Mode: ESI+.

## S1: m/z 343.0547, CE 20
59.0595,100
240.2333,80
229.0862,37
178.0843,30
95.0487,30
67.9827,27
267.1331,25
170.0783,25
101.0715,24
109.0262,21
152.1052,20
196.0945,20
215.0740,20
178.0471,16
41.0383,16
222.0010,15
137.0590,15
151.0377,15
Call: Low-mass fragments fit 101.0715 C4H9N2O+, 59.0595 C2H7N2+, 41.0383 C3H5+. Retention time: 0.7 min.

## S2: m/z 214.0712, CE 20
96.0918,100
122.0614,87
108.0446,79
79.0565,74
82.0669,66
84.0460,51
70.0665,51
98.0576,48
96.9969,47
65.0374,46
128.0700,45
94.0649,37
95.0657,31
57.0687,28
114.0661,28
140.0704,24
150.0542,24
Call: Precursor loses CH2O2 + H2O to 150.0542, C2H2O3 to 140.0704, C3H2O3 to 128.0700. Low-mass fragments fit 84.0460 C4H6NO+, 70.0665 C4H8N+, 57.0687 C4H9+. Possible markers: 84.0460 (glutamate or glutamine fragment), 70.0665 (proline immonium). Retention time: 0.7 min.

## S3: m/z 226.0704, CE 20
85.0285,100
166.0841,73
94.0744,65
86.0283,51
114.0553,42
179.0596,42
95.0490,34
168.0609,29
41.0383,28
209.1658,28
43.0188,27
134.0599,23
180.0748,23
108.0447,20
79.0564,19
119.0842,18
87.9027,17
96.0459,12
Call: Low-mass fragments fit 114.0553 C5H8NO2+, 96.0459 C5H6NO+, 43.0188 C2H3O+, 41.0383 C3H5+. Retention time: 0.7 min.

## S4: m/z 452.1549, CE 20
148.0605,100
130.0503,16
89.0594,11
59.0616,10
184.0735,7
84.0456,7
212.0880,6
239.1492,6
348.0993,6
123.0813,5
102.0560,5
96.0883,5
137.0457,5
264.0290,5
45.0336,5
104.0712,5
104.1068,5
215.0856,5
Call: Low-mass fragments fit 102.0560 C4H8NO2+, 89.0594 C4H9O2+, 84.0456 C4H6NO+, 59.0616 C2H7N2+. Retention time: 0.7 min.

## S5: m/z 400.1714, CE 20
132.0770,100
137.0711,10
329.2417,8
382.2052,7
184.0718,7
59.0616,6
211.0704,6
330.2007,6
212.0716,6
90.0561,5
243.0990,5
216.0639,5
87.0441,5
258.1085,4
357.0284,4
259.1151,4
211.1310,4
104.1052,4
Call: Low-mass fragments fit 90.0561 C3H8NO2+, 59.0616 C2H7N2+. Retention time: 0.7 min.

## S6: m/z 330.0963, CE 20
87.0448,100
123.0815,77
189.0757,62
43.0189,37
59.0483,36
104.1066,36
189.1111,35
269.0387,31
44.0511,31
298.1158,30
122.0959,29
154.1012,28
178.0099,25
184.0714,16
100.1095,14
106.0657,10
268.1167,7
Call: Precursor loses C2H8NO4P to 189.0757. Low-mass fragments fit 104.1066 C5H14NO+, 87.0448 C4H7O2+, 59.0483 C3H7O+, 44.0511 C2H6N+, 43.0189 C2H3O+. Possible markers: 104.1066 (choline). Candidate ion formulas, none certain: C10H21NO9P+, score 0.28. Retention time: 0.7 min.

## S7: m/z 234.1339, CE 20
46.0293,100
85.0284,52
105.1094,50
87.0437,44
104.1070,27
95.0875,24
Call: Best ion formula, uncertain: C10H20NO5+. Confidence 0.57. Retention time: 0.7 min.
Assigned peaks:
- m/z 46.0293 CH4NO+
- m/z 85.0284 C4H5O2+
- m/z 87.0437 C4H7O2+
- m/z 104.1070 C5H14NO+
Candidates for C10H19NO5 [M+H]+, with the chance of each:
- 18% Hopantenic acid, CC(C)(CO)C(O)C(=O)NCCCC(=O)O
- 82% something else

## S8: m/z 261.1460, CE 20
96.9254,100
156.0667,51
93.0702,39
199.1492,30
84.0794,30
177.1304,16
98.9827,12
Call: Low-mass fragments fit 93.0702 C7H9+, 84.0794 C5H10N+. Possible markers: 84.0794 (lysine or pipecolate immonium). The spectrum may be mixed. Retention time: 0.8 min.

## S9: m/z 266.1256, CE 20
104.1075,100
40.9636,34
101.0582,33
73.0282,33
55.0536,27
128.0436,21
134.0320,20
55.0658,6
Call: Low-mass fragments fit 104.1075 C5H14NO+, 73.0282 C3H5O2+, 55.0536 C4H7+. Possible markers: 104.1075 (choline). Retention time: 0.8 min.

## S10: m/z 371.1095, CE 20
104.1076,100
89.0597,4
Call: Candidate ion formulas, none certain: C15H19N2O9+, score 0.54. Top candidate: [M+H]+ of C15H18N2O9. Assuming C15H19N2O9+: assigned ions: 104.1076 C5H14NO+, 89.0597 C4H9O2+. Retention time: 0.8 min.

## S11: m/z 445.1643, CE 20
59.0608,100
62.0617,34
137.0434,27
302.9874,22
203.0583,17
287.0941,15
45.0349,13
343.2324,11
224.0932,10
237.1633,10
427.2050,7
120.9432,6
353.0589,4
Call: Low-mass fragments fit 62.0617 C2H8NO+, 59.0608 C2H7N2+, 45.0349 C2H5O+. Retention time: 0.8 min.

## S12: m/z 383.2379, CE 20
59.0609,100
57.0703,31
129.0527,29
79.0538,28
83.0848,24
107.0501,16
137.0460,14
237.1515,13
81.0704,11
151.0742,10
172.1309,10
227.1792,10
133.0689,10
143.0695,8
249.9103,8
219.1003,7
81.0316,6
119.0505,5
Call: Low-mass fragments fit 83.0848 C6H11+, 81.0704 C6H9+, 59.0609 C2H7N2+, 57.0703 C4H9+. Candidate ion formulas, none certain: C20H35N2O3S+, score 0.12. Retention time: 0.9 min.

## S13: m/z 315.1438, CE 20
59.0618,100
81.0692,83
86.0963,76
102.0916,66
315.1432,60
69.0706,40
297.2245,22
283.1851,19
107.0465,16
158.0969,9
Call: Low-mass fragments fit 86.0963 C5H12N+, 69.0706 C5H9+, 59.0618 C2H7N2+. Possible markers: 86.0963 (leucine or isoleucine immonium). Retention time: 0.9 min.

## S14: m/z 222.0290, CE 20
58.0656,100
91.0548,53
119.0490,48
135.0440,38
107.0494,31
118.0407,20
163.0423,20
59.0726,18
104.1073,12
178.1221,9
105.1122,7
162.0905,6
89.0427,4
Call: Best ion formula, uncertain: C5H14KNO4P+. The call may need more than this one scan. Confidence 0.54. The spectrum may be mixed. Retention time: 0.9 min.
Assigned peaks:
- m/z 58.0656 C3H8N+
- m/z 104.1073 C5H14NO+
Candidates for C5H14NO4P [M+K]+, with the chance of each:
- 36% Phosphocholine, C[N+](C)(C)CCOP(=O)([O-])O
- 64% something else

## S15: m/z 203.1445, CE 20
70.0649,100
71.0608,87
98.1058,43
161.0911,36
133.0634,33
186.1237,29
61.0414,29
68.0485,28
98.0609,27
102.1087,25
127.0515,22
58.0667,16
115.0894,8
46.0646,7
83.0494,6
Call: No annotation. Retention time: 0.9 min.

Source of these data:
Organism listed for the study: Mesocricetus auratus
Acquired on: Agilent 6545 QTOF
Study design: Untargeted lipidomics of Syrian hamster brain across hibernation stages: torpor, arousal and euthermic control. The study uses iterative MS/MS to annotate brain lipids and re-identify a methylated lysophosphatidic acid that increases in torpor.
Sample: material: Brain; chromatography: Reversed phase; Agilent InfinityLab Poroshell 120 EC-C18 (100 x 3mm,2.7um)
Study: Advanced Lipidomics Using UHPLC-ESI-QTOF-MS/MS Reveals Novel Lipids in Hibernating Syrian Hamsters
